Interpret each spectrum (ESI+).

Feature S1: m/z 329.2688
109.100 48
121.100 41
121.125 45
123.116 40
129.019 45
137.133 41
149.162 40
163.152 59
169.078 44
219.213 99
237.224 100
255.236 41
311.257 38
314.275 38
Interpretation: Best ion formula, uncertain: C19H37O4+. Some main peaks are unassigned, so the spectrum may be mixed. RT = 7.0 min

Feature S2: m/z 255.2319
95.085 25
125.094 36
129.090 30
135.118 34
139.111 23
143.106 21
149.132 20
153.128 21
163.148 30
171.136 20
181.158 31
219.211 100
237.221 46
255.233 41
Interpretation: Probably FA 16:1, C16H30O2, as [M+H]+. Estimated probability 0.80. RT = 7.4 min.
Peak formulas, by exact mass: m/z 255.233 C16H31O2+ precursor | m/z 237.221 C16H29O+ (loss of H2O) | m/z 219.211 C16H27+ (loss of 2 H2O) | m/z 181.158 C12H21O+ (loss of C4H10O) | m/z 171.136 C10H19O2+ (loss of C6H12) | m/z 153.128 C10H17O+ | m/z 143.106 C8H15O2+ | m/z 139.111 C9H15O+ | m/z 135.118 C10H15+ | m/z 129.090 C7H13O2+ | m/z 95.085 C7H11+

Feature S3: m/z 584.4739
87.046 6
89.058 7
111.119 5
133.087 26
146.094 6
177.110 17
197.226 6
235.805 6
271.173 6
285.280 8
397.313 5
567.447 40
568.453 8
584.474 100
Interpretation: Likely CCCCCCCCCCCCCCOCCOCCOCCOCCOCCOCCOCCOCCO or a close isomer (C30H62O9, [M+NH4]+). RT = 7.6 min

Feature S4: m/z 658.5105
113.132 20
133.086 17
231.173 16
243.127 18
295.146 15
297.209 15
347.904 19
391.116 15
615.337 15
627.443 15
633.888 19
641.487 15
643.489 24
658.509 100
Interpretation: Best ion formula, uncertain: C33H72NO11+. This scan alone may not settle the call. RT = 7.0 min

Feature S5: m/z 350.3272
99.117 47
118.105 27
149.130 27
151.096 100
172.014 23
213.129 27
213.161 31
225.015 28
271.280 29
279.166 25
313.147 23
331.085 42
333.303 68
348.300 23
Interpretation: Likely 2-[2-(2-tridecoxyethoxy)ethoxy]ethanol, CCCCCCCCCCCCCOCCOCCOCCO or a close isomer (C19H40O4, [M+NH4]+). RT = 7.1 min

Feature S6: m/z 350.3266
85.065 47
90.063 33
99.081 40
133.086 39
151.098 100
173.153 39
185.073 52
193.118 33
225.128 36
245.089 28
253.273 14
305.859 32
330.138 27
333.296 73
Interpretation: Best ion formula, uncertain: C19H44NO4+. This scan alone may not settle the call. RT = 7.1 min

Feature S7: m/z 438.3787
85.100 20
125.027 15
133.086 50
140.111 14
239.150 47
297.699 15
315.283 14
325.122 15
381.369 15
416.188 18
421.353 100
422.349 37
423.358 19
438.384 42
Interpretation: The ion is C23H52NO6+. This scan alone may not settle the call. RT = 7.0 min

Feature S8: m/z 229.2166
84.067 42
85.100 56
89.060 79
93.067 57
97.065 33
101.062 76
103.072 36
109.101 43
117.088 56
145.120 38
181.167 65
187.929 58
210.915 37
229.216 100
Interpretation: Ion C14H29O2+, likely [M+H]+ of C14H28O2; structure open. Some main peaks are unassigned, so the spectrum may be mixed. RT = 7.2 min

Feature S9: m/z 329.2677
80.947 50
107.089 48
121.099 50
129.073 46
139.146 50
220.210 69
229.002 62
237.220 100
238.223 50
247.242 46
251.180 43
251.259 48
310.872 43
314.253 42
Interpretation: Best ion formula, uncertain: C19H37O4+. Some main peaks are unassigned, so the spectrum may be mixed. RT = 7.0 min

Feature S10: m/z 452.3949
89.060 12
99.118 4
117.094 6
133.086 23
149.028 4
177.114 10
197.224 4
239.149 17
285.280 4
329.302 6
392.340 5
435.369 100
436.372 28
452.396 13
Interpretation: Tentatively CCCCCCCCCCCCCCOCCOCCOCCOCCOCCO or a related isomer (C24H50O6, [M+NH4]+). Likely class: Organooxygen compounds. Estimated probability 0.62. RT = 7.6 min.
Peak formulas, by exact mass: m/z 452.396 C24H54NO6+ precursor | m/z 435.369 C24H51O6+ (loss of NH3) | m/z 392.340 C21H46NO5+ (loss of C3H8O) | m/z 239.149 C10H23O6+
Possible structures for C24H50O6 [M+NH4]+ (probability): 0.62 CCCCCCCCCCCCCCOCCOCCOCCOCCOCCO | 0.38 something else

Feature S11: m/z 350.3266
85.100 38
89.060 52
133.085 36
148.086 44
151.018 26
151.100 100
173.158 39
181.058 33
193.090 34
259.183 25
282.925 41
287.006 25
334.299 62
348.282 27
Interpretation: Best ion formula, uncertain: C19H44NO4+. Some main peaks are unassigned, so the spectrum may be mixed. RT = 7.2 min

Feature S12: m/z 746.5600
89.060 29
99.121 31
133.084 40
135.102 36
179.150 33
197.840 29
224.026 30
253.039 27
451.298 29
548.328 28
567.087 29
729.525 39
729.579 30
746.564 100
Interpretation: Best ion formula, uncertain: C37H80NO13+. This scan alone may not settle the call. RT = 7.0 min

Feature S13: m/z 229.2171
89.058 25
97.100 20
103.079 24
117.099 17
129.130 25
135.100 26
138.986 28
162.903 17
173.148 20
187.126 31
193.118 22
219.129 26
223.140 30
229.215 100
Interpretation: The ion is C14H29O2+. This scan alone may not settle the call. Some main peaks are unassigned, so the spectrum may be mixed. RT = 7.2 min

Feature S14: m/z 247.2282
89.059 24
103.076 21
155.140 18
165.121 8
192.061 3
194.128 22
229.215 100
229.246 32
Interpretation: Best ion formula, uncertain: C14H31O3+. This scan alone may not settle the call. Estimated probability 0.72. RT = 7.2 min.
Peak formulas, by exact mass: m/z 229.215 C14H29O2+ (loss of H2O) | m/z 103.076 C5H11O2+

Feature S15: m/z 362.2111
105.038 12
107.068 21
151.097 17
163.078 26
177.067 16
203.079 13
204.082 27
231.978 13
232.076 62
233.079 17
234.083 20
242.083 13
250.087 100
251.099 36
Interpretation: Tentatively Octocrylene, CCCCC(CC)COC(=O)C(C#N)=C(c1ccccc1)c1ccccc1 (C24H27NO2, [M+H]+). Some main peaks are unassigned, so the spectrum may be mixed. RT = 7.5 min

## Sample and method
Sample origin: Homo sapiens
Instrument: maXis
Sample: clinical group: healthy; method: C18 positive ESI, maXis Q-TOF; time: week 9; material: skin swab, Arm; treatment: personal products resumed
Title: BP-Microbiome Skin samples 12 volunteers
